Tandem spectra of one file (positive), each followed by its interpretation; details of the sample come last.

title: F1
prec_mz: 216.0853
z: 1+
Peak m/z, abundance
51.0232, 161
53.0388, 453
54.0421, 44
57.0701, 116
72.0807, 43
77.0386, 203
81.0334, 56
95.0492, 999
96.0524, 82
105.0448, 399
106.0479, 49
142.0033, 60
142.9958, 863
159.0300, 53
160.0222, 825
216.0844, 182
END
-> Mass differences fit C4H8 to 160.0222. Fragments with one fitting formula: 105.0448 C6H5N2+, 95.0492 C6H7O+, 81.0334 C5H5O+, 77.0386 C6H5+, 57.0701 C4H9+, 53.0388 C4H5+, 51.0232 C4H3+. tR 6.5 min. Collision energy 57.

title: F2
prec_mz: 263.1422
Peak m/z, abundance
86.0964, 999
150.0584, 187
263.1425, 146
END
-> C11H23N2O3S+; most likely C11H22N2O3S as [M+H]+. No structure assigned. Likely class: Carboxylic acids and derivatives. Estimated probability 0.92. tR 6.5 min. Collision energy 57.
Structure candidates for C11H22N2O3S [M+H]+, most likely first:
Leu-met, CSCCC(NC(=O)C(N)CC(C)C)C(=O)O (0.17)
H-Ile-Met-OH, CCC(C)C(N)C(=O)NC(CCSC)C(=O)O (0.07)
something else (0.76)
Assigned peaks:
86.0964 = C5H12N+ (C6H11NO3S lost)
150.0584 = C5H12NO2S+ (C6H11NO lost)
263.1425 = C11H23N2O3S+ precursor

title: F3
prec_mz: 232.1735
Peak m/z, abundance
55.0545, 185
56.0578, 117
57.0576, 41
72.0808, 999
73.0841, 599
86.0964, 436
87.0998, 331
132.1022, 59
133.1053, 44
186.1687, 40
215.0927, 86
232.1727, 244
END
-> C11H23N2O3+; most likely C11H22N2O3 as [M+H]+. No structure assigned. Likely class: Carboxylic acids and derivatives. What was isolated is the M+1 isotope of that ion. Estimated probability 0.93. tR 6.6 min. Collision energy 57.

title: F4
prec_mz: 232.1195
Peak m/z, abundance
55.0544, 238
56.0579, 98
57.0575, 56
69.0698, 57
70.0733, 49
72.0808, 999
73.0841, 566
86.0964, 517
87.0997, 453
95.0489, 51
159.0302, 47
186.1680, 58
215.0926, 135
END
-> Ion formula C10H19N2O2S+; adduct and structure open. What was isolated is the M+1 isotope of that ion. Estimated probability 0.94. The spectrum may be mixed. tR 6.6 min. Collision energy 57.

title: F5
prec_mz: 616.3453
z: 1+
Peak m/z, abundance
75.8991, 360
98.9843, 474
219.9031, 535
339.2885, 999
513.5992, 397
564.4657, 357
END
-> Best ion formula, uncertain: C27H55NO12P+. Much of the strong signal is not assigned to this ion. tR 6.6 min. Collision energy 57.

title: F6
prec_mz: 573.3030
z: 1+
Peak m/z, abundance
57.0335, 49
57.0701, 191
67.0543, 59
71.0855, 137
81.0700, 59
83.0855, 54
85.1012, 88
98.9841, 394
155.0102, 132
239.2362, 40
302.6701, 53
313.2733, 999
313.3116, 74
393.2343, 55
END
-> Probably LPI 16:0, C25H49O12P, as [M+H]+. Estimated probability 0.77. tR 6.6 min. Collision energy 57.
Assigned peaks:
57.0335 = C3H5O+
57.0701 = C4H9+
67.0543 = C5H7+
71.0855 = C5H11+
81.0700 = C6H9+
83.0855 = C6H11+
85.1012 = C6H13+
98.9841 = H4O4P+
155.0102 = C3H8O5P+
239.2362 = C16H31O+
313.2733 = C19H37O3+

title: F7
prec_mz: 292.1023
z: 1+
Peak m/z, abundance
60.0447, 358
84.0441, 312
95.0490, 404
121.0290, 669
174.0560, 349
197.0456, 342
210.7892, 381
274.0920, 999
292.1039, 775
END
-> C11H18NO8+; most likely C11H17NO8 as [M+H]+. No structure assigned. Estimated probability 0.83. tR 6.6 min. Collision energy 57.
Structure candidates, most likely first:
5-N-Acetyl-2-deoxy-2,3-didehydro-neuraminic acid, CC(=O)NC1C(O)C=C(C(=O)O)OC1C(O)C(O)CO as [M+H]+ (0.41)
Aceneuramic acid, CC(=O)NC(C(O)CC(=O)C(=O)O)C(O)C(O)C(O)CO as [M+H-H2O]+ (0.10)
N-acetylneuraminate, CC(=O)NC1C(O)CC(O)(C(=O)O)OC1C(O)C(O)CO as [M+H-H2O]+ (0.08)
something else (0.41)
Assigned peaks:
60.0447 = C2H6NO+
84.0441 = C4H6NO+
95.0490 = C6H7O+ (C5H11NO7 lost)
121.0290 = C7H5O2+ (C4H13NO6 lost)
174.0560 = C10H8NO2+ (CH10O6 lost)
274.0920 = C11H16NO7+ (H2O lost)
292.1039 = C11H18NO8+ precursor

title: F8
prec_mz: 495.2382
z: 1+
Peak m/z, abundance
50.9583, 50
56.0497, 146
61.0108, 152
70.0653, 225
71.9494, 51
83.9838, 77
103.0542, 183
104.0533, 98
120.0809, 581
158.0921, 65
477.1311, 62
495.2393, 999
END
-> Fragments with one fitting formula: 158.0921 C6H12N3O2+, 120.0809 C8H10N+, 103.0542 C8H7+, 70.0653 C4H8N+, 56.0497 C3H6N+. Tentative formulas, best first: C22H35N6O5S+ (score 0.13, explains 82%). tR 6.6 min. Collision energy 57.

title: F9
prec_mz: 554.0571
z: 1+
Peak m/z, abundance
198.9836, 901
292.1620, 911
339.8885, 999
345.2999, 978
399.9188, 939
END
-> Reads as inorganic or metal-containing ion. Estimated probability 0.65. tR 6.6 min. Collision energy 57.

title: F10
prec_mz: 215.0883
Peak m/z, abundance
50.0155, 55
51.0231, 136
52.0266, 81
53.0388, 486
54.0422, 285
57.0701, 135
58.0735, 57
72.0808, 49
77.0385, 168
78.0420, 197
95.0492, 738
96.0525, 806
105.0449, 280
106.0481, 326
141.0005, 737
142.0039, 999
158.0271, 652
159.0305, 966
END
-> Fragments with one fitting formula: 77.0385 C6H5+, 57.0701 C4H9+, 53.0388 C4H5+, 51.0231 C4H3+. The spectrum may be mixed. tR 6.7 min. Collision energy 57.

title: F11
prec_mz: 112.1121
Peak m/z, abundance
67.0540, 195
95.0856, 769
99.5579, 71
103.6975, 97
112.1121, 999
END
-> Ion formula C7H14N+; adduct and structure open. Estimated probability 1.00. tR 6.7 min. Collision energy 57.
Assigned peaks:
67.0540 = C5H7+ (C2H7N lost)
95.0856 = C7H11+ (NH3 lost)
112.1121 = C7H14N+ precursor

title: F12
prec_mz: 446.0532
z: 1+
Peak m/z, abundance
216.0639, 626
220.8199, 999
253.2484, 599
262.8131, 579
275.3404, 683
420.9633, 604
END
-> Best ion formula, uncertain: C20H21BrN3O2S+. This scan alone may not settle the call. Much of the strong signal is not assigned to this ion. tR 6.7 min. Collision energy 57.

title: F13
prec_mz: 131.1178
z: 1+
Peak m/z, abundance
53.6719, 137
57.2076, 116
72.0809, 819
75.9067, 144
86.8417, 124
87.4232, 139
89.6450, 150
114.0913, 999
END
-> C6H15N2O+; most likely C6H14N2O as [M+H]+. No structure assigned. Estimated probability 0.98. tR 6.7 min. Collision energy 57.
Structure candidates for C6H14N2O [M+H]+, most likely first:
N-acetylputrescine, CC(=O)NCCCCN (0.14)
something else (0.86)
Assigned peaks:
72.0809 = C4H10N+ (C2H5NO lost)
114.0913 = C6H12NO+ (NH3 lost)

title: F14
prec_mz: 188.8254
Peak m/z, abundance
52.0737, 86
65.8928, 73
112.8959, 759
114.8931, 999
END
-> Reads as inorganic or metal-containing ion. Estimated probability 0.65. tR 6.8 min. Collision energy 57.

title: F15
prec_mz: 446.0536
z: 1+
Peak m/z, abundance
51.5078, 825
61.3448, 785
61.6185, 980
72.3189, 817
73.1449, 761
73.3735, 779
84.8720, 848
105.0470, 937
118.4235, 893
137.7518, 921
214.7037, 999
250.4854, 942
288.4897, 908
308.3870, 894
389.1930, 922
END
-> Best ion formula, uncertain: C20H21BrN3O2S+. This scan alone may not settle the call. Much of the strong signal is not assigned to this ion. tR 7.0 min. Collision energy 57.

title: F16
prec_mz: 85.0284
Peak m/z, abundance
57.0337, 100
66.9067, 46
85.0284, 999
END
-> C4H5O2+; most likely C4H4O2 as [M+H]+. No structure assigned. This scan alone may not settle the call. Estimated probability 0.80. tR 7.0 min. Collision energy 57.
Structure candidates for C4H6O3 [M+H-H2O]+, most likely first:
T-HCA, O=C(O)C=CCO (0.10)
something else (0.90)
Assigned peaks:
57.0337 = C3H5O+ (CO lost)
85.0284 = C4H5O2+ precursor

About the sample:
Source: Homo sapiens
Instrument: Thermo Q Exactive HF hybrid Orbitrap
Treatment: mock infection (DMEM only)
Time: 4 days
Strain: A549
Material: A549 cells
Run details: genotype: Human
Data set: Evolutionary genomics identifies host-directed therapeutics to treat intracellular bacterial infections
